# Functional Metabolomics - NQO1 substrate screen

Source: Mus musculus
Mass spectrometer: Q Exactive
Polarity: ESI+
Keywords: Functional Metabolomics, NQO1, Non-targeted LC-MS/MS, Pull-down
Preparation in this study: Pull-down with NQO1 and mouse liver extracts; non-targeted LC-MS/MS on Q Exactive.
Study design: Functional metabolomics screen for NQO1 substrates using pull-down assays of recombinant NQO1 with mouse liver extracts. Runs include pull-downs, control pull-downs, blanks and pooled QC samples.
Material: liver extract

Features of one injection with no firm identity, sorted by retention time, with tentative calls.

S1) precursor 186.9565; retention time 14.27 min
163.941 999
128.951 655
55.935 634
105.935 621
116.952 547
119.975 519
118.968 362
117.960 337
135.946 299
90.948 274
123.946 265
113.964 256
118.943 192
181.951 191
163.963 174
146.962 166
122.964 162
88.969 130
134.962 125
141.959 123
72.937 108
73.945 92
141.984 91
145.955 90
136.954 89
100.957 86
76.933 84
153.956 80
Reads as inorganic or metal-containing ion. (p = 0.80)

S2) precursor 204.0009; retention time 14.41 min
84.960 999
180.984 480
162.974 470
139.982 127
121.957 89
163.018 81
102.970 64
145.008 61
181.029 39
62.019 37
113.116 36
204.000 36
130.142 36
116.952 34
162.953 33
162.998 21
Reads as inorganic or metal-containing ion. (p = 0.80)

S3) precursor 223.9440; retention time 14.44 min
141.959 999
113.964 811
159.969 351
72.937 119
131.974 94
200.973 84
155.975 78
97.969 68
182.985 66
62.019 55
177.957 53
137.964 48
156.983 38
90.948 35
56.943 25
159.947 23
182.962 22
Reads as inorganic or metal-containing ion. (p = 0.80)

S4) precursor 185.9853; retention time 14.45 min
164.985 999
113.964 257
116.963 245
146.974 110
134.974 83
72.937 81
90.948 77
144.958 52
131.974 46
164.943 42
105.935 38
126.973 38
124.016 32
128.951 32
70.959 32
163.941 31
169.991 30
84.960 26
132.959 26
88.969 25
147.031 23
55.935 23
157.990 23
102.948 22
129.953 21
Reads as inorganic or metal-containing ion. (p = 0.65)

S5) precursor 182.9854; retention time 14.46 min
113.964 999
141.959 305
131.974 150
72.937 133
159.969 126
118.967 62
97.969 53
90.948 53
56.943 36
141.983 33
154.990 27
Reads as inorganic or metal-containing ion. (p = 0.80)

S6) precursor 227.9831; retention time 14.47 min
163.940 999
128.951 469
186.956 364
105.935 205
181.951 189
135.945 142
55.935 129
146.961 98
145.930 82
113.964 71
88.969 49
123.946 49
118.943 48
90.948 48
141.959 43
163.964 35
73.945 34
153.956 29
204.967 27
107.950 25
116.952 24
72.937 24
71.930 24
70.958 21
Reads as inorganic or metal-containing ion. (p = 0.80)

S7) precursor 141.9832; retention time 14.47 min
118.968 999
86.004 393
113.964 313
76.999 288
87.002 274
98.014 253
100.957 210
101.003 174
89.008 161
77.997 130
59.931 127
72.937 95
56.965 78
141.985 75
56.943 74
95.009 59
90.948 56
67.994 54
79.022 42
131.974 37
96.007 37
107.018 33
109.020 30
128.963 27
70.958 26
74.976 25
Reads as inorganic or metal-containing ion. This scan alone may not settle the call. (p = 0.78)

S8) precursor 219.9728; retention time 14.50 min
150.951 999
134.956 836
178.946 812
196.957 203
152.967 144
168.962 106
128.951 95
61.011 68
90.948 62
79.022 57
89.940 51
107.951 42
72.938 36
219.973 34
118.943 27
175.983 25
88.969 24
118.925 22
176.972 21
Reads as inorganic or metal-containing ion. (p = 0.80)

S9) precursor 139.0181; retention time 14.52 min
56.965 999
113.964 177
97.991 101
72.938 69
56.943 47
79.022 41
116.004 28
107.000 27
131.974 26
Reads as inorganic or metal-containing ion. (p = 0.80)

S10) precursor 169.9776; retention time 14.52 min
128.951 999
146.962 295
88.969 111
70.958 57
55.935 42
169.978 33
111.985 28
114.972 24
Reads as inorganic or metal-containing ion. (p = 0.80)

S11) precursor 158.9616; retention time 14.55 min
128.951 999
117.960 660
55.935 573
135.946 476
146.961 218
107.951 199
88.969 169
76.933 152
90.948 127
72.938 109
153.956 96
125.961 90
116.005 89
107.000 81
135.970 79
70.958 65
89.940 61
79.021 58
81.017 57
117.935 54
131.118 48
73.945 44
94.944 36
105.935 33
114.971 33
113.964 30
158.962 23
Reads as inorganic or metal-containing ion. (p = 0.80)

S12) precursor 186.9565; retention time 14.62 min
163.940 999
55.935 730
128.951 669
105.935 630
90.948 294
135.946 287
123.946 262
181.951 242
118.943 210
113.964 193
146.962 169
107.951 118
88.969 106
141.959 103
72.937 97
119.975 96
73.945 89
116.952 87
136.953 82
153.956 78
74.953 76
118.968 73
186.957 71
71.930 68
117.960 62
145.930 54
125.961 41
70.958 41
Reads as inorganic or metal-containing ion. (p = 0.80)

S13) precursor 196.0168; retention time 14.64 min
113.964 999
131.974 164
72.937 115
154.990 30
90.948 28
Reads as inorganic or metal-containing ion. (p = 0.80)

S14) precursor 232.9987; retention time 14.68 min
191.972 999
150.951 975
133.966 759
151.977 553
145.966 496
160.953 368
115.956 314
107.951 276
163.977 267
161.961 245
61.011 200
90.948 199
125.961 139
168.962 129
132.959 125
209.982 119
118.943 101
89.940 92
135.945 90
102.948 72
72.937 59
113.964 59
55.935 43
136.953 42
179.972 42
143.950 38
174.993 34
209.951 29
Reads as inorganic or metal-containing ion. (p = 0.80)

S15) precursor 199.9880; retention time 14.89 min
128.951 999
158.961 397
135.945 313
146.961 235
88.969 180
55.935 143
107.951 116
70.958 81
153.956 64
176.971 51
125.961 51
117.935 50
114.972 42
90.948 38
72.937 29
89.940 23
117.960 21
Reads as inorganic or metal-containing ion. (p = 0.80)
